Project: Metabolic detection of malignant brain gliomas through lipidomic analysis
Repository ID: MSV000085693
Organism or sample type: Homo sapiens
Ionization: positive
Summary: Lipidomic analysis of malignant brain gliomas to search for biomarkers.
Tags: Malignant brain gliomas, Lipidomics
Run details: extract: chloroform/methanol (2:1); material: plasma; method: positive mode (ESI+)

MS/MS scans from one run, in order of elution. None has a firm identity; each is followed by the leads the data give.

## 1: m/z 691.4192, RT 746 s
92.084:17% 106.140:5% 301.142:67%[C16H22NaO4+] 382.783:6% 413.268:100%[C24H38NaO4+] 414.272:12% 421.186:7% 468.298:7% 541.107:6% 688.405:6%
Annotation: Best ion formula, uncertain: C40H60NaO8+. A better scan would help confirm this.

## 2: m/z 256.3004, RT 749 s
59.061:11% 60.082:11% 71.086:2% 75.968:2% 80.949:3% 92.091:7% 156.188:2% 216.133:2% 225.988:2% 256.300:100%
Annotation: [M]+ of C17H38N; probably Trimethyltetradecylammonium, CCCCCCCCCCCCCC[N+](C)(C)C or a near isomer.

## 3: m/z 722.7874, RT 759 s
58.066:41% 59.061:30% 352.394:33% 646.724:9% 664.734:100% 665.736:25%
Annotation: Fragments with one fitting formula: 59.061 C2H7N2+, 58.066 C3H8N+. Formula: undetermined. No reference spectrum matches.

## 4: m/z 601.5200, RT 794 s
67.055:43%[C5H7+] 69.071:26%[C5H9+] 81.071:34%[C6H9+] 83.086:16%[C6H11+] 92.091:8% 93.071:18%[C7H9+] 95.086:37%[C7H11+] 109.102:21%[C8H13+] 121.102:16%[C9H13+] 601.522:100%[C39H69O4+ (precursor)]
Annotation: Ion C39H69O4+, likely [M+H-H2O]+ of C39H70O5; structure open.

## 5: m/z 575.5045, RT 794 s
57.071:10%[C4H9+] 59.061:22% 67.055:36%[C5H7+] 69.071:8%[C5H9+] 71.086:10%[C5H11+] 81.071:36%[C6H9+] 85.102:10%[C6H13+] 95.086:50%[C7H11+] 109.102:12%[C8H13+] 575.504:100%[C37H67O4+ (precursor)]
Annotation: Best ion formula, uncertain: C37H67O4+. This spectrum alone may not be enough to confirm it.

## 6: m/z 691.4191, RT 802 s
114.837:5% 127.102:4% 161.133:5%[C12H17+] 219.049:4%[C6H12NaO7+] 301.141:54%[C16H22NaO4+] 369.353:31%[C27H45+] 370.357:6% 413.267:100%[C24H38NaO4+] 675.741:5% 677.075:5%
Annotation: Best ion formula, uncertain: C40H60NaO8+.

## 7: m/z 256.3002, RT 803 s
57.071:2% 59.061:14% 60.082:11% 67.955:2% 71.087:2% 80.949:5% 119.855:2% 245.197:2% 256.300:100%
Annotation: The ion is C17H38N+.

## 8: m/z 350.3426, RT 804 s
59.061:5% 69.071:9%[C5H9+] 69.102:3% 86.097:33%[C5H12N+] 105.074:5% 112.076:24%[C6H10NO+] 133.105:18% 143.089:6% 171.120:19% 350.342:100%[C23H44NO+ (precursor)]
Annotation: Ion C23H44NO+, likely [M+H]+ of C23H43NO; structure open. Class: Piperidines.

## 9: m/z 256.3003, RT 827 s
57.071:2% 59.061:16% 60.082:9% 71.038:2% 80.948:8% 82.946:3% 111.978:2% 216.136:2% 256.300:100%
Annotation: The ion is C17H38N+.

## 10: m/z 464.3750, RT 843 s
59.061:5% 74.097:100%[C4H12N+] 88.113:16%[C5H14N+] 102.128:10%[C6H16N+]
Annotation: Best ion formula, uncertain: C28H50NO4+.

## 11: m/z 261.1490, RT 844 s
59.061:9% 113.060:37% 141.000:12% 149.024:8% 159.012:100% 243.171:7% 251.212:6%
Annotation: Fragments with one fitting formula: 113.060 C6H9O2+, 59.061 C2H7N2+. Formula: undetermined. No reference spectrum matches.

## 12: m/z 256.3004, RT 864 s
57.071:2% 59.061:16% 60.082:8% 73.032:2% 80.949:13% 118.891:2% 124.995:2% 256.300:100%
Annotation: The ion is C17H38N+.

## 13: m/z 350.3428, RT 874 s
59.061:13% 69.071:6%[C5H9+] 84.081:5%[C5H10N+] 86.097:36%[C5H12N+] 92.084:10% 112.076:20%[C6H10NO+] 156.882:5% 223.916:6% 331.046:6% 350.344:100%[C23H44NO+ (precursor)]
Annotation: Ion C23H44NO+, likely [M+H]+ of C23H43NO; structure open.

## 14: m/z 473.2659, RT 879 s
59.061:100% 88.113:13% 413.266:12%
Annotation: Tentative formulas, best first: C26H37N2O6+, score 0.59. The first would be C26H36N2O6 as [M+H]+. Assuming C26H37N2O6+: peaks explained: 88.113 C5H14N+, 59.061 C2H7N2+. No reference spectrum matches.

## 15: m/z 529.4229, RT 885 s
57.071:13%[C4H9+] 59.061:100%[C2H7N2+] 71.086:16%[C5H11+] 85.102:15%[C6H13+] 101.060:10%[C5H9O2+] 102.128:5%[C6H16N+] 111.045:8%[C6H7O2+] 129.055:4%[C6H9O3+] 147.065:4%[C6H11O4+]
Annotation: Best ion formula, uncertain: C29H57N2O6+. This ion alone may not settle the call.

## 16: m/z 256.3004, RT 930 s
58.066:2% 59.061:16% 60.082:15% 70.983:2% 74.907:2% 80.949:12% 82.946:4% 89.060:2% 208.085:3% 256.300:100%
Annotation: The ion is C17H38N+.

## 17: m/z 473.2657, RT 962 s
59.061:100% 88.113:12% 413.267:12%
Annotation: Tentative formulas, best first: C26H37N2O6+, score 0.54. Assuming C26H37N2O6+: assigned ions: 88.113 C5H14N+, 59.061 C2H7N2+. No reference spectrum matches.

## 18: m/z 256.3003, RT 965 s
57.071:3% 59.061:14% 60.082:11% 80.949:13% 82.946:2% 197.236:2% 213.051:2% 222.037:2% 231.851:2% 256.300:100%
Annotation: The ion is C17H38N+.

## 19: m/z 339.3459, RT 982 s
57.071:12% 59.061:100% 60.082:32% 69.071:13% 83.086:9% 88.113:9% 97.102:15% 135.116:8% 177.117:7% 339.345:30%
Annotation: Fragments with one fitting formula: 97.102 C7H13+, 88.113 C5H14N+, 83.086 C6H11+, 69.071 C5H9+, 60.082 C3H10N+, 59.061 C2H7N2+, 57.071 C4H9+. Formula: undetermined. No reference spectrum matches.

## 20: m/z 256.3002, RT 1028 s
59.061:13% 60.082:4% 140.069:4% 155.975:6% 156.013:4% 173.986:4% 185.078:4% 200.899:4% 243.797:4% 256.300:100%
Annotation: Best ion formula, uncertain: C17H38N+.
